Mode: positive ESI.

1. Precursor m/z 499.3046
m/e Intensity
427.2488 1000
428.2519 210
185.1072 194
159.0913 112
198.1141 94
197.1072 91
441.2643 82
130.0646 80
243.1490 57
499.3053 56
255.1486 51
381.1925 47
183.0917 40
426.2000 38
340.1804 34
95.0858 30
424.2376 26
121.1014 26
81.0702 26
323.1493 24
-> By mass alone: 159.0913 C10H11N2+, 130.0646 C9H8N+. No formula scored well. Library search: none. Retention 9.1 min.

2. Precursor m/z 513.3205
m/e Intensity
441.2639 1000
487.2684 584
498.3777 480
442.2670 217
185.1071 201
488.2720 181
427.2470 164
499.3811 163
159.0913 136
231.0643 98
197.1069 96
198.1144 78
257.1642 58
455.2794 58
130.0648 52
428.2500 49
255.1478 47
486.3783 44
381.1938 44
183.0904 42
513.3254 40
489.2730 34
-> By mass alone: 159.0913 C10H11N2+, 130.0648 C9H8N+. No formula scored well. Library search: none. Retention 9.3 min.

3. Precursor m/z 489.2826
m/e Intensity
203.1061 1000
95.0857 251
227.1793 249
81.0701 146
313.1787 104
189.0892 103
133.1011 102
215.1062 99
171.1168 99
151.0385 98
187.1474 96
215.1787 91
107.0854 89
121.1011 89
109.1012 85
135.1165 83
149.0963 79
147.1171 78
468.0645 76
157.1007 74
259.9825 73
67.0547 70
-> Best ion formula, uncertain: C28H41O7+. Confidence 0.86. Retention 9.1 min.
Peaks:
- 313.1787 C20H25O3+
- 227.1793 C17H23+
- 215.1787 C16H23+
- 215.1062 C14H15O2+
- 203.1061 C13H15O2+
- 187.1474 C14H19+
- 171.1168 C13H15+
- 157.1007 C12H13+
- 151.0385 C8H7O3+
- 149.0963 C10H13O+
- 147.1171 C11H15+
- 135.1165 C10H15+
- 133.1011 C10H13+
- 121.1011 C9H13+
- 109.1012 C8H13+
- 107.0854 C8H11+
- 95.0857 C7H11+
- 81.0701 C6H9+
- 67.0547 C5H7+

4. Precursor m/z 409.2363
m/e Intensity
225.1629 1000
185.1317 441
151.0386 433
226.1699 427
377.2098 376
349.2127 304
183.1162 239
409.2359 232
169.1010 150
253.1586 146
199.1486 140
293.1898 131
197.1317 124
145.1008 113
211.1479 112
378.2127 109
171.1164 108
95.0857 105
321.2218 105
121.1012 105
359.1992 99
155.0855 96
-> Best ion formula, uncertain: C26H33O4+. Confidence 0.77. Retention 9.2 min.
Peaks:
- 409.2359 C26H33O4+ (precursor)
- 377.2098 C25H29O3+ (CH4O lost)
- 359.1992 C25H27O2+ (CH6O2 lost)
- 321.2218 C23H29O+ (C3H4O3 lost)
- 293.1898 C21H25O+
- 253.1586 C18H21O+
- 225.1629 C17H21+
- 211.1479 C16H19+
- 199.1486 C15H19+
- 197.1317 C15H17+
- 185.1317 C14H17+
- 183.1162 C14H15+
- 171.1164 C13H15+
- 169.1010 C13H13+
- 155.0855 C12H11+
- 151.0386 C8H7O3+
- 145.1008 C11H13+
- 121.1012 C9H13+
- 95.0857 C7H11+

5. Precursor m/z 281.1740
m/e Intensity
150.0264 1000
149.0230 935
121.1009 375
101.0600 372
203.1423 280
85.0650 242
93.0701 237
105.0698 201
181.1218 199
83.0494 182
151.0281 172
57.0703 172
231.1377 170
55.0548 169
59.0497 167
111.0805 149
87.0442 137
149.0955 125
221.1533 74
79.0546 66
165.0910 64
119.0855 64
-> Likely formula C16H24O4 ([M+H]+, ion C16H25O4+). Confidence 0.84. Retention 9.2 min.
Peaks:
- 231.1377 C15H19O2+ (CH6O2 lost)
- 221.1533 C14H21O2+ (C2H4O2 lost)
- 203.1423 C14H19O+ (C2H6O3 lost)
- 181.1218 C11H17O2+
- 165.0910 C10H13O2+
- 149.0955 C10H13O+
- 149.0230 C8H5O3+
- 121.1009 C9H13+
- 119.0855 C9H11+
- 111.0805 C7H11O+
- 105.0698 C8H9+
- 101.0600 C5H9O2+
- 93.0701 C7H9+
- 87.0442 C4H7O2+
- 85.0650 C5H9O+
- 83.0494 C5H7O+
- 79.0546 C6H7+
- 59.0497 C3H7O+
- 57.0703 C4H9+
- 55.0548 C4H7+

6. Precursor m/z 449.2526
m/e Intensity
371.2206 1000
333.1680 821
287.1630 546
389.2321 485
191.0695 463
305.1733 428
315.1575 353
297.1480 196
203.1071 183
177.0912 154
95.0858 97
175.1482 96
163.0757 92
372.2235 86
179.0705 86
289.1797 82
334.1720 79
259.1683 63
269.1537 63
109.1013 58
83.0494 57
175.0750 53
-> Best ion formula, uncertain: C25H37O7+. Another ion of the same compound would help confirm this. Confidence 0.87. Retention 9.3 min.
Peaks:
- 389.2321 C23H33O5+ (C2H4O2 lost)
- 371.2206 C23H31O4+ (C2H6O3 lost)
- 333.1680 C19H25O5+
- 315.1575 C19H23O4+
- 305.1733 C18H25O4+
- 289.1797 C18H25O3+
- 287.1630 C18H23O3+
- 269.1537 C18H21O2+
- 259.1683 C17H23O2+
- 203.1071 C13H15O2+
- 191.0695 C11H11O3+
- 179.0705 C10H11O3+
- 177.0912 C11H13O2+
- 175.1482 C13H19+
- 175.0750 C11H11O2+
- 163.0757 C10H11O2+
- 109.1013 C8H13+
- 95.0858 C7H11+
- 83.0494 C5H7O+

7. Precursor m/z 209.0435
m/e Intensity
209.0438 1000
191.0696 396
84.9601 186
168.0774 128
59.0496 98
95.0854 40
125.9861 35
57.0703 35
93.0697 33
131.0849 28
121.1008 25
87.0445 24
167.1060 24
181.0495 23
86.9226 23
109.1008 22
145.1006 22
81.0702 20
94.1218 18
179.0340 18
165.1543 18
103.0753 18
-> By mass alone: 87.0445 C4H7O2+, 81.0702 C6H9+, 59.0496 C3H7O+, 57.0703 C4H9+. No formula scored well. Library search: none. Retention 9.0 min.

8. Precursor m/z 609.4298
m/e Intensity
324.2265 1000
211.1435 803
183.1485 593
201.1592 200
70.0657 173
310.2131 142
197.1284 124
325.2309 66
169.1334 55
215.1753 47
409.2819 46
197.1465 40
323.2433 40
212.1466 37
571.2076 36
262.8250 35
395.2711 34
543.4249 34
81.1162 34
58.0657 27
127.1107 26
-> Likely formula C31H56N6O6 ([M+H]+, ion C31H57N6O6+). Confidence 0.81. Retention 9.2 min.
Peaks:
- 310.2131 C16H28N3O3+
- 215.1753 C11H23N2O2+
- 211.1435 C11H19N2O2+
- 201.1592 C10H21N2O2+
- 197.1284 C10H17N2O2+
- 183.1485 C10H19N2O+
- 169.1334 C9H17N2O+
- 70.0657 C4H8N+
Possible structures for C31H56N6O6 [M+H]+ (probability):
- 12% CCC(C)C(NC(=O)C1CCCN1)C(=O)NC(CC(C)C)C(=O)NC(C)(C)C(=O)N1CCCC1C(=O)NC(CO)C(C)C
- 88% not listed

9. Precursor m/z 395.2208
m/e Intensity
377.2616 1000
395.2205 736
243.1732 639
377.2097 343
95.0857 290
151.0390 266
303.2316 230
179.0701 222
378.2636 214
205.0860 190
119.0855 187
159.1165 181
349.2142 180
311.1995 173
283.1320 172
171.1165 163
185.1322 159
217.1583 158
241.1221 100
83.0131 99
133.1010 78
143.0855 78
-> Best ion formula, uncertain: C25H31O4+. Confidence 0.57. Retention 9.2 min.
Peaks:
- 395.2205 C25H31O4+ (precursor)
- 377.2097 C25H29O3+ (H2O lost)
- 349.2142 C24H29O2+ (CH2O2 lost)
- 311.1995 C21H27O2+ (C4H4O2 lost)
- 283.1320 C18H19O3+
- 243.1732 C17H23O+
- 241.1221 C16H17O2+
- 217.1583 C15H21O+
- 205.0860 C12H13O3+
- 185.1322 C14H17+
- 179.0701 C10H11O3+
- 171.1165 C13H15+
- 159.1165 C12H15+
- 151.0390 C8H7O3+
- 143.0855 C11H11+
- 133.1010 C10H13+
- 119.0855 C9H11+
- 95.0857 C7H11+
- 83.0131 C4H3O2+

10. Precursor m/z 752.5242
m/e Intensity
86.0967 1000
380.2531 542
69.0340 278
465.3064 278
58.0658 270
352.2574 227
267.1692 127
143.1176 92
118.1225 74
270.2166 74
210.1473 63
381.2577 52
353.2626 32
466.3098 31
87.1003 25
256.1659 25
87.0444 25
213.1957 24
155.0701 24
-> [M+H]+ of C38H69N7O8; a weak lead is Trichodecenin I, CCCCCC=CCCC(=O)NCC(=O)NCC(=O)NC(CC(C)C)C(=O)NC(C)(C)C(=O)NCC(=O)NC(C(=O)NC(CO)CC(C)C)C(C)CC or something close to it. Confidence 0.52. Retention 9.2 min.
Peaks:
- 465.3064 C24H41N4O5+
- 380.2531 C20H34N3O4+
- 270.2166 C14H28N3O2+
- 267.1692 C14H23N2O3+
- 143.1176 C7H15N2O+
- 118.1225 C6H16NO+
- 86.0967 C5H12N+
- 69.0340 C4H5O+
- 58.0658 C3H8N+
Possible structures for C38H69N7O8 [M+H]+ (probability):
- 21% Trichodecenin I, CCCCCC=CCCC(=O)NCC(=O)NCC(=O)NC(CC(C)C)C(=O)NC(C)(C)C(=O)NCC(=O)NC(C(=O)NC(CO)CC(C)C)C(C)CC
- 13% Trichodecenin-II, CCCCCC=CCCC(=O)NCC(=O)NCC(=O)NC(CC(C)C)C(=O)NC(C)(C)C(=O)NCC(=O)NC(CC(C)C)C(=O)NC(CO)CC(C)C
- 66% not listed

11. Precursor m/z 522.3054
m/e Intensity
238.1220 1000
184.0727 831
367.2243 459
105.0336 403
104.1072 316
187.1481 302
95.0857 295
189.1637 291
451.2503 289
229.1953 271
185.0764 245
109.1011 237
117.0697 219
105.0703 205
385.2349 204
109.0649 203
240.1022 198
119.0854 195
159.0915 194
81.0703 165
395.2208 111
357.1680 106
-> By mass alone: 159.0915 C10H11N2+, 119.0854 C9H11+, 117.0697 C9H9+, 109.1011 C8H13+, 109.0649 C7H9O+, 105.0703 C8H9+, 104.1072 C5H14NO+, 95.0857 C7H11+, 81.0703 C6H9+. Ranked ion formulas (unconfirmed): C29H40N5O4+ (score 0.11, explains 96%). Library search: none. Retention 9.1 min.

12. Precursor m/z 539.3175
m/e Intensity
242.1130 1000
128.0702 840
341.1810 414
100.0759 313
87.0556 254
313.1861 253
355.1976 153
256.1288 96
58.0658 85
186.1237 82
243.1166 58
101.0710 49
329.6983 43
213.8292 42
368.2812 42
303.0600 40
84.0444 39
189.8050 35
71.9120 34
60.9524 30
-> By mass alone: 100.0759 C5H10NO+, 87.0556 C3H7N2O+, 58.0658 C3H8N+. No formula scored well. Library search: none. Retention 9.2 min.

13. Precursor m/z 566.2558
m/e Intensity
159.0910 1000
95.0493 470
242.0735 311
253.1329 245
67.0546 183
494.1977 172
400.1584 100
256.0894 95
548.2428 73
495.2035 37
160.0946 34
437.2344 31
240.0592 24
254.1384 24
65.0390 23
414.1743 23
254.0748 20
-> By mass alone: 159.0910 C10H11N2+, 95.0493 C6H7O+, 67.0546 C5H7+. No formula scored well. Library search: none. Retention 9.2 min.

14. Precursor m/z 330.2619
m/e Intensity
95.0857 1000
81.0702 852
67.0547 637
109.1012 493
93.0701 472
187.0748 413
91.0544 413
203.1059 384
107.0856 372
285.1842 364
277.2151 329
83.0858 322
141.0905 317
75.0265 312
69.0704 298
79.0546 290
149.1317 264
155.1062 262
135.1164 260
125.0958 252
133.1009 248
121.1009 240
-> Likely formula C18H32O4 ([M+NH4]+, ion C18H36NO4+). Confidence 0.86. Retention 9.2 min.
Peaks:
- 277.2151 C18H29O2+ (2 H2O + NH3 lost)
- 155.1062 C9H15O2+
- 149.1317 C11H17+
- 141.0905 C8H13O2+
- 135.1164 C10H15+
- 133.1009 C10H13+
- 125.0958 C8H13O+
- 121.1009 C9H13+
- 109.1012 C8H13+
- 107.0856 C8H11+
- 95.0857 C7H11+
- 93.0701 C7H9+
- 91.0544 C7H7+
- 83.0858 C6H11+
- 81.0702 C6H9+
- 79.0546 C6H7+
- 69.0704 C5H9+
- 67.0547 C5H7+

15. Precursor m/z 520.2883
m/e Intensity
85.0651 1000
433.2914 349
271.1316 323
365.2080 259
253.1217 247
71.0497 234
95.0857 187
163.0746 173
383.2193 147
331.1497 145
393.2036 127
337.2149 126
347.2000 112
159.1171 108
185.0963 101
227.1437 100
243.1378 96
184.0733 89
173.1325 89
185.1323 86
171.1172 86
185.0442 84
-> By mass alone: 173.1325 C13H17+, 171.1172 C13H15+, 159.1171 C12H15+, 95.0857 C7H11+, 85.0651 C5H9O+, 71.0497 C4H7O+. No formula scored well. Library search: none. Retention 9.4 min.

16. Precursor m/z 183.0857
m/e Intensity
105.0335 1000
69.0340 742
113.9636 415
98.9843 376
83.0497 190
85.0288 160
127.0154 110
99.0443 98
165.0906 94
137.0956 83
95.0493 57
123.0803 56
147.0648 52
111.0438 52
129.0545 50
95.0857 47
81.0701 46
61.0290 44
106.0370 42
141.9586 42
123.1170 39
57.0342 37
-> Likely formula C6H14O6 ([M+H]+, ion C6H15O6+). Some main peaks are unassigned, so the spectrum may be mixed. Retention 9.3 min.

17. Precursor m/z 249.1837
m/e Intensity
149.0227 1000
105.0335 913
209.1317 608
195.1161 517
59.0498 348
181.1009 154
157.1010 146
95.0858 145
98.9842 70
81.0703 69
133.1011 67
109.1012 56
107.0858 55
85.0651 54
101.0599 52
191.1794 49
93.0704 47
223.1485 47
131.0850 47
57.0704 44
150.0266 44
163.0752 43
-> Best ion formula, uncertain: C16H25O2+. May be an in-source fragment. Some main peaks are unassigned, so the spectrum may be mixed. Retention 9.1 min.

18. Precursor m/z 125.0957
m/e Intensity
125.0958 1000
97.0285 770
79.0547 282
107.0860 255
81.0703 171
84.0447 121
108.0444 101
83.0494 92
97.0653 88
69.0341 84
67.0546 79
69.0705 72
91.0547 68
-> The ion is C8H13O+. A better scan would help confirm this. Confidence 0.97. Retention 9.1 min.
Peaks:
- 125.0958 C8H13O+ (precursor)
- 107.0860 C8H11+ (H2O lost)
- 97.0653 C6H9O+ (C2H4 lost)
- 91.0547 C7H7+ (CH6O lost)
- 83.0494 C5H7O+ (C3H6 lost)
- 81.0703 C6H9+ (C2H4O lost)
- 79.0547 C6H7+ (C2H6O lost)
- 69.0705 C5H9+ (C3H4O lost)
- 69.0341 C4H5O+ (C4H8 lost)
- 67.0546 C5H7+ (C3H6O lost)

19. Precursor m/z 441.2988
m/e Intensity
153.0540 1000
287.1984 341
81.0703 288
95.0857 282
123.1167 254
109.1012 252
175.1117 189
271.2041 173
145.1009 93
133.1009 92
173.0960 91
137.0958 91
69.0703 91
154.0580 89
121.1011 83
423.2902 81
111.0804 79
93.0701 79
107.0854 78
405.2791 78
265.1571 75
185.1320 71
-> Best ion formula, uncertain: C28H41O4+. Confidence 0.84. Retention 9.0 min.
Peaks:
- 423.2902 C28H39O3+ (H2O lost)
- 405.2791 C28H37O2+ (2 H2O lost)
- 271.2041 C19H27O+
- 185.1320 C14H17+
- 175.1117 C12H15O+
- 173.0960 C12H13O+
- 153.0540 C8H9O3+
- 145.1009 C11H13+
- 137.0958 C9H13O+
- 133.1009 C10H13+
- 123.1167 C9H15+
- 121.1011 C9H13+
- 111.0804 C7H11O+
- 109.1012 C8H13+
- 107.0854 C8H11+
- 95.0857 C7H11+
- 93.0701 C7H9+
- 81.0703 C6H9+
- 69.0703 C5H9+
Possible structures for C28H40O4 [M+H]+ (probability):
- 21% C=C1CCC2C3(C)CC(C=C(C)C)OCC3CCC2(C)C1Cc1c(O)c(C)c(C)oc1=O
- 6% Higginsianin A, C=C1CCC2C(C)(CCC3(C)OC(C=C(C)C)CC23C)C1Cc1c(O)c(C)c(C)oc1=O
- 73% not listed

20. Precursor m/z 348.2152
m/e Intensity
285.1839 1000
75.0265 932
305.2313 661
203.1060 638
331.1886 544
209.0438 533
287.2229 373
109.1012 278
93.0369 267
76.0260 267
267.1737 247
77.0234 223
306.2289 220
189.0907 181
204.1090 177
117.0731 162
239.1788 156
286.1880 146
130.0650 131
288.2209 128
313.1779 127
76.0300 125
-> The ion is C20H30NO4+. Retention 9.1 min.

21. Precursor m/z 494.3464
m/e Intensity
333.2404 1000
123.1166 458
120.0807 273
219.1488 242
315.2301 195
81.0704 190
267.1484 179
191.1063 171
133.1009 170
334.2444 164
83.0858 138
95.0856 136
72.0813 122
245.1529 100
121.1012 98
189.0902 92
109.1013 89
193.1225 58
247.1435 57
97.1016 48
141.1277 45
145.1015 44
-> Best ion formula, uncertain: C28H48NO6+. Confidence 0.63. Retention 9.3 min.
Peaks:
- 315.2301 C21H31O2+
- 245.1529 C16H21O2+
- 193.1225 C12H17O2+
- 191.1063 C12H15O2+
- 189.0902 C12H13O2+
- 145.1015 C11H13+
- 141.1277 C9H17O+
- 133.1009 C10H13+
- 123.1166 C9H15+
- 121.1012 C9H13+
- 109.1013 C8H13+
- 97.1016 C7H13+
- 95.0856 C7H11+
- 83.0858 C6H11+
- 81.0704 C6H9+

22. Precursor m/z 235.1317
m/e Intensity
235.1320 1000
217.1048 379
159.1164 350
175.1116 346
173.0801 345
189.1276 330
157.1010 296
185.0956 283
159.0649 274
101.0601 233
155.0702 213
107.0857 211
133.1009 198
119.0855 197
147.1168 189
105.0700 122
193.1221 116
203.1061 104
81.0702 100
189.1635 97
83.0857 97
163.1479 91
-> The ion is C14H19O3+. Confidence 0.99. Retention 9.3 min.
Peaks:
- 235.1320 C14H19O3+ (precursor)
- 203.1061 C13H15O2+ (CH4O lost)
- 193.1221 C12H17O2+ (C2H2O lost)
- 189.1276 C13H17O+ (CH2O2 lost)
- 185.0956 C13H13O+ (CH6O2 lost)
- 175.1116 C12H15O+ (C2H4O2 lost)
- 163.1479 C12H19+ (C2O3 lost)
- 159.1164 C12H15+ (C2H4O3 lost)
- 157.1010 C12H13+ (C2H6O3 lost)
- 155.0702 C8H11O3+ (C6H8 lost)
- 147.1168 C11H15+ (C3H4O3 lost)
- 133.1009 C10H13+
- 119.0855 C9H11+
- 107.0857 C8H11+
- 105.0700 C8H9+
- 101.0601 C5H9O2+
- 83.0857 C6H11+
- 81.0702 C6H9+

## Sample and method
Organisms in the study include: Bacteria, Fungi
Mass spectrometer: Q Exactive Plus
Preparation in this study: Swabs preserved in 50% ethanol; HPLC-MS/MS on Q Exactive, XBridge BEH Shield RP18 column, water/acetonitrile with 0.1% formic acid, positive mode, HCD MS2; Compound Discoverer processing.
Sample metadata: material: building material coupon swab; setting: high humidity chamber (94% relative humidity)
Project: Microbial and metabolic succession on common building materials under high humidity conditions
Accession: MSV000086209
